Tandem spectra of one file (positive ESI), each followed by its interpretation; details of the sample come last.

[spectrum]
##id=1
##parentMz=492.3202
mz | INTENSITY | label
80.932 | 7 | 
104.034 | 9 | C3H6NO3+
123.032 | 6 | 
125.049 | 8 | 
150.090 | 6 | 
153.083 | 8 | 
164.917 | 9 | 
165.033 | 6 | 
175.004 | 8 | 
181.078 | 6 | 
184.125 | 6 | 
203.086 | 7 | C16H11+
235.070 | 7 | 
251.046 | 39 | 
251.080 | 8 | C15H11N2O2+
252.044 | 12 | 
253.051 | 6 | 
256.816 | 8 | 
262.012 | 6 | 
267.108 | 6 | 
269.058 | 8 | 
277.129 | 7 | 
289.174 | 10 | 
307.103 | 55 | 
307.180 | 6 | C20H23N2O+ (loss of C10H19NO2)
308.109 | 19 | 
348.138 | 7 | 
363.169 | 100 | C22H23N2O3+ (loss of C8H19N)
364.172 | 24 | 
381.186 | 8 | 
393.167 | 7 | 
404.193 | 6 | 
418.233 | 6 | 
419.240 | 9 | 
420.231 | 6 | C25H30N3O3+ (loss of C5H12)
490.292 | 6 | 
Interpretation: Best ion formula, uncertain: C30H42N3O3+. Estimated probability 0.60. Retention time: 8.2 min.

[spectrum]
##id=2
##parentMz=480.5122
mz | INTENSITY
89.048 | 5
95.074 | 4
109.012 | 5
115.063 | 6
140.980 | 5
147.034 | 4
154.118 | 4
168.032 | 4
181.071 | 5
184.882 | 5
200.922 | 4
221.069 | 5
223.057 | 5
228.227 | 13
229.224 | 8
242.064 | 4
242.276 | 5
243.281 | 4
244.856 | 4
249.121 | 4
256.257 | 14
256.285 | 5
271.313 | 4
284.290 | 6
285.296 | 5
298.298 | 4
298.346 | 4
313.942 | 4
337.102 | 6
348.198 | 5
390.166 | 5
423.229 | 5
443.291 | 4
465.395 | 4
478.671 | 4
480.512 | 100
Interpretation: Best ion formula, uncertain: C32H66NO+. A better scan would help confirm this. Retention time: 9.7 min.

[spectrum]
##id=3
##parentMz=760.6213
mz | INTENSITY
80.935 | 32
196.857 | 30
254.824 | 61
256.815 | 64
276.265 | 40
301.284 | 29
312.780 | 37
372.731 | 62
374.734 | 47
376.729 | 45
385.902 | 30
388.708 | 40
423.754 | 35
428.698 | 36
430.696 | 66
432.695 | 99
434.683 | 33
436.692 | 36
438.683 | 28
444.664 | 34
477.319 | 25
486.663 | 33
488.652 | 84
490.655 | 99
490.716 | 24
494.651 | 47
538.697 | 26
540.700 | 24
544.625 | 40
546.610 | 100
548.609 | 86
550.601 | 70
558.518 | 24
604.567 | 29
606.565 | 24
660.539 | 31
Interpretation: Best ion formula, uncertain: C43H87NO7P+. Some main peaks are unassigned, so the spectrum may be mixed. Retention time: 10.3 min.

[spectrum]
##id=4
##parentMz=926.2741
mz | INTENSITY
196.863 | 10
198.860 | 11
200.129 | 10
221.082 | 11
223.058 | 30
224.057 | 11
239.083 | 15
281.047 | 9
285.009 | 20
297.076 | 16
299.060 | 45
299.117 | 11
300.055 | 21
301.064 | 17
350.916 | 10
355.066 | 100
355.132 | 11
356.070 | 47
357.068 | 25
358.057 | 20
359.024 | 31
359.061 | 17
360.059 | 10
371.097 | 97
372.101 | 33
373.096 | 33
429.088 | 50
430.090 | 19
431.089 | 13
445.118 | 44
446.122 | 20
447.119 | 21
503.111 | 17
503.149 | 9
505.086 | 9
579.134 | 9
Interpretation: Reads as siloxane background ion. Estimated probability 0.95. Retention time: 10.9 min.

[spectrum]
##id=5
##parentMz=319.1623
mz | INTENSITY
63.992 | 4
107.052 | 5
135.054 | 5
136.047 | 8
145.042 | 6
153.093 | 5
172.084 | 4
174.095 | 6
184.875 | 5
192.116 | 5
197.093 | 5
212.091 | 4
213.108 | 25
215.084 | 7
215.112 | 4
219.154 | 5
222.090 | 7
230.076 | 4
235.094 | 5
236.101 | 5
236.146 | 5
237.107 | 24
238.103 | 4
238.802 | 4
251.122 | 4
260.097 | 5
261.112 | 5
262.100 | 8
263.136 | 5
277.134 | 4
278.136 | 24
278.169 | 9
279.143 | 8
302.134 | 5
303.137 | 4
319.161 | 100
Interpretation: Tentative formulas, best first: C12H23N4O6+ (score 0.12, explains 56%). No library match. Retention time: 13.1 min.

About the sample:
Source: Porites
Instrument: maXis
Study design: Coral (Porites) samples were collected to allow 3D visualization of the coral metabolome.
Sample: material: coral tissue
Dataset: 3D Coral Metabolomics
Keywords: coral
MassIVE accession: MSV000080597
